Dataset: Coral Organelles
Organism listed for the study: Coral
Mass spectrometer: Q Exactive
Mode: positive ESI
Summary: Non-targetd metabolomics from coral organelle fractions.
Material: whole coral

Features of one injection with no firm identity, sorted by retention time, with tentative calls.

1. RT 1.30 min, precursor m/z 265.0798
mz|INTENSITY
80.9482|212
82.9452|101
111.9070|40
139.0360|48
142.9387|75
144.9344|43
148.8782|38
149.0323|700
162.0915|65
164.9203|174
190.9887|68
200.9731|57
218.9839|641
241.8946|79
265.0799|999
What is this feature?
Best ion formula, uncertain: C10H14N2NaO5+.

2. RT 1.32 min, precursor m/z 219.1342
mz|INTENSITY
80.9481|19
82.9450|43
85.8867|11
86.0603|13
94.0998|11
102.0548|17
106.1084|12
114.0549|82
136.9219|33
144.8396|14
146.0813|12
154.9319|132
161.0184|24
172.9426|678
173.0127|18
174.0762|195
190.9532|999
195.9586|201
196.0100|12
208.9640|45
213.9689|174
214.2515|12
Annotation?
Best ion formula, uncertain: C9H19N2O4+. This spectrum alone may not be enough to confirm it. Some main peaks are unassigned, so the spectrum may be mixed.

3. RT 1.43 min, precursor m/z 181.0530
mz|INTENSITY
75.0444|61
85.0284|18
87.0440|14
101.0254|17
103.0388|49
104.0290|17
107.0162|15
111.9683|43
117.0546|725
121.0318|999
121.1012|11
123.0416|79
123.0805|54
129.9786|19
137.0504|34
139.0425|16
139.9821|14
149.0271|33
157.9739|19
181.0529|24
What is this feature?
Likely formula C6H12O4S ([M+H]+, ion C6H13O4S+). (p = 0.79).
Peaks:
181.0529: precursor
121.0318: C4H9O2S+ loss of C2H4O2
117.0546: C5H9O3+ loss of CH4OS
103.0388: C4H7O3+ loss of C2H6OS
75.0444: C3H7O2+ loss of C3H6O2S

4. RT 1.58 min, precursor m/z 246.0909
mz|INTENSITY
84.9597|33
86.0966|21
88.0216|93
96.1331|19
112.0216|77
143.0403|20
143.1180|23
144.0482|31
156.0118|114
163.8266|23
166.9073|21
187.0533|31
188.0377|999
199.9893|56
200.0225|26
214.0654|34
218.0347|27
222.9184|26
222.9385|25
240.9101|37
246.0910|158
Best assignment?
Formula candidates: C9H16N3O3S+ (63% of fragment height). Top candidate: [M+H]+ of C9H15N3O3S. Assuming C9H16N3O3S+: peaks explained: 188.0377 C7H10NO3S+, 156.0118 C6H6NO2S+, 112.0216 C5H6NS+, 88.0216 C3H6NS+.

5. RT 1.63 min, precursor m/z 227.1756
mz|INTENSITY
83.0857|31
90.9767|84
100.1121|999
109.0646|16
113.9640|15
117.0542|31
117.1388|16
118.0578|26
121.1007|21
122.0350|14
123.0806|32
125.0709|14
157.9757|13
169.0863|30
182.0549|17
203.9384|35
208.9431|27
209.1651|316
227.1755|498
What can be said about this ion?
Likely formula C12H22N2O2 ([M+H]+, ion C12H23N2O2+). (p = 0.84).
Candidates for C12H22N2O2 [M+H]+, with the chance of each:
1,8-diazacyclotetradecane-2,7-dione, O=C1CCCCC(=O)NCCCCCCN1: 55%
not listed: 45%
Peaks:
227.1755: precursor
209.1651: C12H21N2O+ loss of H2O
100.1121: C6H14N+ loss of C6H9NO2

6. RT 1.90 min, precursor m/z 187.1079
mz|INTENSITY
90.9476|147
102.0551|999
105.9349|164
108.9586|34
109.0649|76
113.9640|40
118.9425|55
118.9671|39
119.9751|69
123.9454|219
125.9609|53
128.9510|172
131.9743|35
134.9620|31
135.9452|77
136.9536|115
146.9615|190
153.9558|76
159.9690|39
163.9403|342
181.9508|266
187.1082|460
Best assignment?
Likely formula C8H14N2O3 ([M+H]+, ion C8H15N2O3+). Some main peaks are unassigned, so the spectrum may be mixed.

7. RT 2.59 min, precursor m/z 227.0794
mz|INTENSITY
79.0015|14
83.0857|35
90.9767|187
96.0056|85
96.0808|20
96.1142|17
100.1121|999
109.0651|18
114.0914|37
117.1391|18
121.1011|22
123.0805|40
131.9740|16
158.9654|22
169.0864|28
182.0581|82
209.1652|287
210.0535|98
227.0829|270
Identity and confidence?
Ion formula C11H12N2NaO2+; adduct and structure open. Some main peaks are unassigned, so the spectrum may be mixed.

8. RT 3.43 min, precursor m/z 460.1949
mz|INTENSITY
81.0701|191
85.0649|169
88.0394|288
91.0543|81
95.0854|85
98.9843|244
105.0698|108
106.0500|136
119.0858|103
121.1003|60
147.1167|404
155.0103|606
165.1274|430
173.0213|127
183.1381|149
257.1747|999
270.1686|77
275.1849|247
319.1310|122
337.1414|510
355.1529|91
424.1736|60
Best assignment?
Fragments with one fitting formula: 165.1274 C11H17O+, 147.1167 C11H15+, 119.0858 C9H11+, 106.0500 C3H8NO3+, 105.0698 C8H9+, 95.0854 C7H11+, 91.0543 C7H7+, 88.0394 C3H6NO2+, 85.0649 C5H9O+, 81.0701 C6H9+. Formula candidates: C22H31NNaO8+ (100% of fragment height).

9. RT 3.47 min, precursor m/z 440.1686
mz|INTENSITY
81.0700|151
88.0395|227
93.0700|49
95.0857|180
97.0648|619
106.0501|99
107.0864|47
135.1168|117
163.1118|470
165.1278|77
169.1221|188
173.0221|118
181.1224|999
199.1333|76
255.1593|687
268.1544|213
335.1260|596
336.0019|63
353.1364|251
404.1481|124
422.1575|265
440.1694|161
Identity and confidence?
Mass differences fit H2O to 422.1575, 2 H2O to 404.1481. Formula candidates: C22H27NNaO7+ (94% of fragment height). Top candidate: [M+Na]+ of C22H27NO7. Assuming C22H27NNaO7+: fragment formulas: 422.1575 C22H25NNaO6+, 353.1364 C19H22NaO5+, 335.1260 C19H20NaO4+, 268.1544 C14H22NO4+, 255.1593 C14H23O4+, 199.1333 C11H19O3+, 181.1224 C11H17O2+, 169.1221 C10H17O2+, 165.1278 C11H17O+, 163.1118 C11H15O+, 135.1168 C10H15+, 107.0864 C8H11+, 106.0501 C3H8NO3+, 97.0648 C6H9O+, 95.0857 C7H11+, 93.0700 C7H9+, 88.0395 C3H6NO2+, 81.0700 C6H9+.

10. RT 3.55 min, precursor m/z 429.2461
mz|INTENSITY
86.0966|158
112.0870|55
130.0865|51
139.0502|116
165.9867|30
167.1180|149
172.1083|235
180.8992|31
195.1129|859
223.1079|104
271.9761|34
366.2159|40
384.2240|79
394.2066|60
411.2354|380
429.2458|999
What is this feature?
Mass differences fit H2O to 411.2354. Formula candidates: C18H33N6O6+ (81% of fragment height). Top candidate: [M+H]+ of C18H32N6O6. Assuming C18H33N6O6+: fragment formulas: 411.2354 C18H31N6O5+, 384.2240 C17H30N5O5+, 223.1079 C11H15N2O3+, 195.1129 C10H15N2O2+, 172.1083 C7H14N3O2+, 167.1180 C9H15N2O+, 139.0502 C6H7N2O2+, 130.0865 C6H12NO2+, 112.0870 C5H10N3+, 86.0966 C5H12N+.

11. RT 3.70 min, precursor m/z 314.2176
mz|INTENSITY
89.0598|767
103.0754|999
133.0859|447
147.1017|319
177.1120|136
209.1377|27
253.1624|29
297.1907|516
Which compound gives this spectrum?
[M+NH4]+ of C13H28O7, probably hexaethylene glycol monomethyl ether, COCCOCCOCCOCCOCCOCCO. Likely class: Organooxygen compounds. (p = 0.80).
Candidates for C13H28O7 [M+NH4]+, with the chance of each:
hexaethylene glycol monomethyl ether, COCCOCCOCCOCCOCCOCCO: 80%
not listed: 20%
Peaks:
297.1907: C13H29O7+ loss of NH3
147.1017: C7H15O3+ loss of C6H17NO4
133.0859: C6H13O3+ loss of C7H19NO4
103.0754: C5H11O2+
89.0598: C4H9O2+

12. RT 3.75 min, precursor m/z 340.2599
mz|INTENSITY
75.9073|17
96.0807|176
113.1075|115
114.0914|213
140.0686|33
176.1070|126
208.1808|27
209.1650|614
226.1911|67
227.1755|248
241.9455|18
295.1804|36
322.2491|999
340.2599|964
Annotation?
[M+H]+ of C18H33N3O3, probably O=C1CCCCCNC(=O)CCCCCNC(=O)CCCCCN1. Likely class: Lactams. (p = 0.74).
Candidates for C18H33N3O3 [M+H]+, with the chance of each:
O=C1CCCCCNC(=O)CCCCCNC(=O)CCCCCN1: 74%
not listed: 26%
Peaks:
340.2599: precursor
322.2491: C18H32N3O2+ loss of H2O
227.1755: C12H23N2O2+ loss of C6H11NO
226.1911: C12H24N3O+ loss of C6H10O2
209.1650: C12H21N2O+ loss of C6H13NO2
176.1070: C11H14NO+ loss of C7H20N2O2
114.0914: C6H12NO+
113.1075: C6H13N2+
96.0807: C6H10N+

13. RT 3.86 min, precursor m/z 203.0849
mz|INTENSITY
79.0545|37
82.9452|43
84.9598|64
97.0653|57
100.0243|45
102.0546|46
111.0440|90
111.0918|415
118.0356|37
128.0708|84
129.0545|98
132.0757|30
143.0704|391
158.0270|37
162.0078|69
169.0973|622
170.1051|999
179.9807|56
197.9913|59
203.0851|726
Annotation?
Best ion formula, uncertain: C8H15N2O2S+. (p = 0.72).
Peaks:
203.0851: precursor
169.0973: C8H13N2O2+ loss of H2S
128.0708: C6H10NO2+ loss of C2H5NS
111.0918: C6H11N2+ loss of C2H4O2S
111.0440: C6H7O2+ loss of C2H8N2S
102.0546: C4H8NO2+ loss of C4H7NS
97.0653: C6H9O+ loss of C2H6N2OS

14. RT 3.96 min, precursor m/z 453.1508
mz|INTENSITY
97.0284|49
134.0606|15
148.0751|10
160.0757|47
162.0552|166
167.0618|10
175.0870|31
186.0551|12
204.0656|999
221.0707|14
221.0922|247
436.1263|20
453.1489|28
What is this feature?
Formula candidates: C20H25N2O10+ (89% of fragment height); C21H29N2O5S2+ (97% of fragment height). Top candidate: [M+H]+ of C20H24N2O10. Assuming C20H25N2O10+: fragments: 221.0922 C11H13N2O3+, 204.0656 C11H10NO3+, 162.0552 C9H8NO2+, 160.0757 C10H10NO+, 97.0284 C5H5O2+.

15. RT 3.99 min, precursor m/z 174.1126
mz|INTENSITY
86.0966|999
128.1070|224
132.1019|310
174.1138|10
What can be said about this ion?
Tentatively N-acetyl-l-leucine, CC(=O)NC(CC(C)C)C(=O)O or a related isomer (C8H15NO3, [M+H]+). (p = 0.63).
Candidates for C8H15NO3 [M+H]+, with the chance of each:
N-acetyl-l-leucine, CC(=O)NC(CC(C)C)C(=O)O: 63%
N-Acetyl-allo-isoleucine, CCC(C)C(NC(C)=O)C(=O)O: 6%
N-acetyl-d-norleucine, CCCCC(NC(C)=O)C(=O)O: 6%
not listed: 25%
Peaks:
174.1138: precursor
132.1019: C6H14NO2+ loss of C2H2O
128.1070: C7H14NO+ loss of CH2O2
86.0966: C5H12N+ loss of C3H4O3

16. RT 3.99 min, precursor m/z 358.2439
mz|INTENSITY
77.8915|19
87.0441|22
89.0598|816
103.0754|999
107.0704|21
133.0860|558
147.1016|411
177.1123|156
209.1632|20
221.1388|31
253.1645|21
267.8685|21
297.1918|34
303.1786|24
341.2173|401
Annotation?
[M+NH4]+ of C15H32O8, probably COCCOCCOCCOCCOCCOCCOCCO. Likely class: Organooxygen compounds. (p = 0.76).
Candidates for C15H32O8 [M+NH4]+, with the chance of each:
COCCOCCOCCOCCOCCOCCOCCO: 76%
not listed: 24%
Peaks:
341.2173: C15H33O8+ loss of NH3
177.1123: C8H17O4+ loss of C7H19NO4
147.1016: C7H15O3+
133.0860: C6H13O3+
103.0754: C5H11O2+
89.0598: C4H9O2+

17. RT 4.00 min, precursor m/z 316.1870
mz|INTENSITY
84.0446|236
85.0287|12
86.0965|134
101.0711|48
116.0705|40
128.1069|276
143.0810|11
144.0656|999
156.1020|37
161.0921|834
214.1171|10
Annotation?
Formula candidates: C14H26N3O5+ (98% of fragment height). Top candidate: [M+H]+ of C14H25N3O5. Assuming C14H26N3O5+: main product ions: 161.0921 C6H13N2O3+, 144.0656 C6H10NO3+, 128.1069 C7H14NO+, 101.0711 C4H9N2O+, 86.0965 C5H12N+, 84.0446 C4H6NO+.

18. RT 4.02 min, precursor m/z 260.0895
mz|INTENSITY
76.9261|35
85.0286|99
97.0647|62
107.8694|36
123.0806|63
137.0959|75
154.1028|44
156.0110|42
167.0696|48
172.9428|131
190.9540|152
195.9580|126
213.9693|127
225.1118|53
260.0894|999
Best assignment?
Fragments with one fitting formula: 137.0959 C9H13O+, 123.0806 C8H11O+, 97.0647 C6H9O+, 85.0286 C4H5O2+.

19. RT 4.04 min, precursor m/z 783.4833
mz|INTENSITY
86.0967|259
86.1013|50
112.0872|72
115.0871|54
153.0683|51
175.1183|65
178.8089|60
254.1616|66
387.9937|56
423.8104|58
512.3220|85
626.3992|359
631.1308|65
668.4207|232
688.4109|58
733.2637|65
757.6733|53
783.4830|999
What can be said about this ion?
Fragments with one fitting formula: 115.0871 C5H11N2O+, 112.0872 C5H10N3+, 86.0967 C5H12N+. Commonly read as 86.0967 (leucine or isoleucine immonium), though other structures fit.

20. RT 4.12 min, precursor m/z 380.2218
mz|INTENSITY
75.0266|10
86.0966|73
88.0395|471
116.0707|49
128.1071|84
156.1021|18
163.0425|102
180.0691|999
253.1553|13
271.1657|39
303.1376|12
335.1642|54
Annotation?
Formula candidates: C16H34N3O5S+ (100% of fragment height). Top candidate: [M+H]+ of C16H33N3O5S. Assuming C16H34N3O5S+: main product ions: 335.1642 C14H27N2O5S+, 180.0691 C6H14NO3S+, 163.0425 C6H11O3S+, 128.1071 C7H14NO+, 116.0707 C5H10NO2+, 88.0395 C3H6NO2+, 86.0966 C5H12N+.

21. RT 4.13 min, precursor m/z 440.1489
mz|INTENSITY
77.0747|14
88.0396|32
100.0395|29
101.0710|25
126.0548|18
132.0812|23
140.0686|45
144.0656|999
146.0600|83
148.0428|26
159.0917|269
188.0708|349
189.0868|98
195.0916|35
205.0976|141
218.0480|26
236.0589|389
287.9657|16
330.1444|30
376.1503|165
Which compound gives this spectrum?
Best ion formula, uncertain: C19H26N3O7S+. (p = 0.59).
Peaks:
376.1503: C18H22N3O6+ loss of CH4OS
236.0589: C8H14NO5S+
205.0976: C11H13N2O2+
189.0868: C7H13N2O4+
188.0708: C11H10NO2+
159.0917: C10H11N2+
146.0600: C9H8NO+
144.0656: C6H10NO3+

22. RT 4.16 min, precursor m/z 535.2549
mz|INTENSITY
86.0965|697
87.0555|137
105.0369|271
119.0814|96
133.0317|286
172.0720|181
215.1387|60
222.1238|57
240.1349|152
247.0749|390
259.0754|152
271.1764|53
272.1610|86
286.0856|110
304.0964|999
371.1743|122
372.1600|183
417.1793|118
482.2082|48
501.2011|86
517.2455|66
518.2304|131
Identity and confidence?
Fragments with one fitting formula: 172.0720 C6H10N3O3+, 119.0814 C4H11N2O2+, 87.0555 C3H7N2O+, 86.0965 C5H12N+. Commonly read as 86.0965 (leucine or isoleucine immonium), though other structures fit. Formula candidates: C21H39N6O8S+ (92% of fragment height).
